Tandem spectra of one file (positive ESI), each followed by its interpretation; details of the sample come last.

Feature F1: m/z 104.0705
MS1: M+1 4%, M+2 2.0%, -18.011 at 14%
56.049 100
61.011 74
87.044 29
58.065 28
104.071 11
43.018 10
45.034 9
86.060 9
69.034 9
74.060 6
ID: Ion C4H10NO2+, likely [M+H]+ of C4H9NO2; structure open. Estimated probability 0.86. Retention time: 8.4 min. Collision energy 50.
Structure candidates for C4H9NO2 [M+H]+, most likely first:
  (3-aminooxetan-3-yl)methanol, NC1(CO)COC1 0.11
  none of these 0.89
Assigned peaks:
  43.018 C2H3O+ (C2H7NO lost)
  45.034 C2H5O+ (C2H5NO lost)
  56.049 C3H6N+ (CH4O2 lost)
  58.065 C3H8N+ (CH2O2 lost)
  69.034 C4H5O+ (H2O + NH3 lost)
  74.060 C3H8NO+ (CH2O lost)
  86.060 C4H8NO+ (H2O lost)
  87.044 C4H7O2+ (NH3 lost)
  104.071 precursor

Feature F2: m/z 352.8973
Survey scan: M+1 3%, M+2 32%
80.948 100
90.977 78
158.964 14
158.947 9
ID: Likely inorganic or metal-containing ion. Estimated probability 0.80. Retention time: 8.4 min. Collision energy 50.

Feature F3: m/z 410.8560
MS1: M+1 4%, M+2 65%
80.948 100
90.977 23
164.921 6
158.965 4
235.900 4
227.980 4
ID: Likely inorganic or metal-containing ion. Estimated probability 0.80. Retention time: 8.4 min. Collision energy 50.

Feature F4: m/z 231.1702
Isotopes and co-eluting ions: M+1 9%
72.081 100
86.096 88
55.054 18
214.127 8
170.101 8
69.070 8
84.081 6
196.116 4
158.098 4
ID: [M+H]+ of C11H22N2O3; a weak lead is ValylIsoleucine, CCC(C)C(NC(=O)C(N)C(C)C)C(=O)O or something close to it. Likely class: Carboxylic acids and derivatives. Estimated probability 0.54. Retention time: 8.4 min. Collision energy 50.
Assigned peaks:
  55.054 C4H7+
  69.070 C5H9+
  72.081 C4H10N+
  84.081 C5H10N+
  86.096 C5H12N+

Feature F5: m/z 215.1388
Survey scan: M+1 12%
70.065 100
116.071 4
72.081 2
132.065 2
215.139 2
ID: Likely H-Pro-Val-OH, CC(C)C(NC(=O)C1CCCN1)C(=O)O or a close isomer (C10H18N2O3, [M+H]+). Estimated probability 0.77. Retention time: 8.4 min. Collision energy 50.
Structure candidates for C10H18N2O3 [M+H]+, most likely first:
  H-Pro-Val-OH, CC(C)C(NC(=O)C1CCCN1)C(=O)O 0.77
  none of these 0.23
Assigned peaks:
  70.065 C4H8N+
  215.139 precursor

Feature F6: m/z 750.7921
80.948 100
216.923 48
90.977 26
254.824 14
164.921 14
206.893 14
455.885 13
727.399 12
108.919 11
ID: Probably not a sample metabolite as such: salt cluster ion, C9H9O18Cl2Na12+. Estimated probability 0.89. Retention time: 8.4 min. Collision energy 50.

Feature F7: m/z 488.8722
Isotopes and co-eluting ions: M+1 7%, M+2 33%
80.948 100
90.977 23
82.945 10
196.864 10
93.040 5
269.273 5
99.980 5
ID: Likely inorganic or metal-containing ion. Estimated probability 0.80. Retention time: 8.4 min. Collision energy 50.

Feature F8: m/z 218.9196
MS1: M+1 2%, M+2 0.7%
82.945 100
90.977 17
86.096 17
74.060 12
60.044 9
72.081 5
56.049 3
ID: Formula: undetermined. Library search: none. Retention time: 8.4 min. Collision energy 50.

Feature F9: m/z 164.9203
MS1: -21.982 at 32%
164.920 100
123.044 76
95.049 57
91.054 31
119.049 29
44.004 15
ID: Formula: undetermined. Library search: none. Retention time: 8.4 min. Collision energy 50.

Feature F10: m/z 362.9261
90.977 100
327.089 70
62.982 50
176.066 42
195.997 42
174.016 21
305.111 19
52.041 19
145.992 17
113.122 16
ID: Probably not a sample metabolite as such: salt cluster ion, C5H5O10Na6+. Estimated probability 0.88. The spectrum may be mixed. Retention time: 8.4 min. Collision energy 50.

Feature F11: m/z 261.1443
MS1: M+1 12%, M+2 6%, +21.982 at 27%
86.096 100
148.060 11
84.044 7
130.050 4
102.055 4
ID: Likely Leu-Glu, CC(C)CC(N)C(=O)NC(CCC(=O)O)C(=O)O or a close isomer (C11H20N2O5, [M+H]+). Likely class: Carboxylic acids and derivatives. Estimated probability 0.88. Retention time: 8.4 min. Collision energy 50.
Structure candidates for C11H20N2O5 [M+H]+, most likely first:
  Leu-Glu, CC(C)CC(N)C(=O)NC(CCC(=O)O)C(=O)O 0.88
  none of these 0.12
Assigned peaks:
  84.044 C4H6NO+
  86.096 C5H12N+
  148.060 C5H10NO4+

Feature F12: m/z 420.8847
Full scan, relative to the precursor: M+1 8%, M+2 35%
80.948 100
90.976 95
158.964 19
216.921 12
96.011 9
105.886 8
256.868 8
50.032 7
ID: Likely inorganic or metal-containing ion. Estimated probability 0.80. Retention time: 8.4 min. Collision energy 50.

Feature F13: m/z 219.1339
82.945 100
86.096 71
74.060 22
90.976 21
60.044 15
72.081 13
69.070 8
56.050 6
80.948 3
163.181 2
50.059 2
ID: Ion C9H19N2O4+, likely [M+H]+ of C9H18N2O4; structure open. Much of the strong signal is not assigned to this ion. The spectrum may be mixed. Retention time: 8.4 min. Collision energy 50.

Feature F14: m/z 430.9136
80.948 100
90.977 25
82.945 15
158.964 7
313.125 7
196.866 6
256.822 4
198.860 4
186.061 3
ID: Likely inorganic or metal-containing ion. Estimated probability 0.80. The spectrum may be mixed. Retention time: 8.4 min. Collision energy 50.

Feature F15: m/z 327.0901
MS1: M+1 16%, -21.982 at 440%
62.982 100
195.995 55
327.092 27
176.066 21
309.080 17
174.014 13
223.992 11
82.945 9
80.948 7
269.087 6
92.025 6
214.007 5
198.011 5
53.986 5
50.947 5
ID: Neutral losses: H2O to 309.080. By mass alone: 92.025 C4H2N3+. Formula: undetermined. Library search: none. Retention time: 8.4 min. Collision energy 50.

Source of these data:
Instrument: Thermo Orbitrap Exploris 240
Run type: pooled QC
Sample metadata: material: Bacterial cells
Dataset: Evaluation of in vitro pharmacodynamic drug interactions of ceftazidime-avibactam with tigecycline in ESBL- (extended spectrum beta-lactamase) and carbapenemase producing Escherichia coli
